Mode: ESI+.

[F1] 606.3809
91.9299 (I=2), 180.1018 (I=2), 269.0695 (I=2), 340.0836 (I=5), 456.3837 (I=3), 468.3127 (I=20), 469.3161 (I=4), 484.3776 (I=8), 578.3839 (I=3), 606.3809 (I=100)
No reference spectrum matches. Formula candidates: C37H52NO6+ 0.66; C30H57NO9P+ 0.19. Assuming C37H52NO6+: assigned ions: 578.3839 C36H52NO5+, 468.3127 C29H42NO4+, 340.0836 C18H14NO6+. It comes off at 6.7 min.

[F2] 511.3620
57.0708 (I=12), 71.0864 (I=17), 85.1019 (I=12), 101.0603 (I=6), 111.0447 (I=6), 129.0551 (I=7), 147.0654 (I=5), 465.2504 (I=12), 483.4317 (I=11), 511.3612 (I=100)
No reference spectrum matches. Formula: undetermined. Fragments with one fitting formula: 85.1019 C6H13+, 71.0864 C5H11+, 57.0708 C4H9+. It comes off at 6.7 min.

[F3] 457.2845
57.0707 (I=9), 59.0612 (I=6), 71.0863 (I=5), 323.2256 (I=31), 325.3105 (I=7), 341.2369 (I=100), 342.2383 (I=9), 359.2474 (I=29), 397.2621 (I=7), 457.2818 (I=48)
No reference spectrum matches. Formula: undetermined. Fragments with one fitting formula: 59.0612 C2H7N2+, 57.0707 C4H9+. It comes off at 6.6 min.

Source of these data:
Organism or sample type: Homo sapiens
MS platform: Q-Exactive
Preparation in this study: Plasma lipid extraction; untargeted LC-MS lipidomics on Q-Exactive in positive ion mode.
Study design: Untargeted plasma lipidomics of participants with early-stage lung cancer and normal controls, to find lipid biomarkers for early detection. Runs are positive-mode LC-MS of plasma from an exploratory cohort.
Method: positive mode LC-MS, Q-Exactive
Material: plasma
Clinical group: normal control
Study: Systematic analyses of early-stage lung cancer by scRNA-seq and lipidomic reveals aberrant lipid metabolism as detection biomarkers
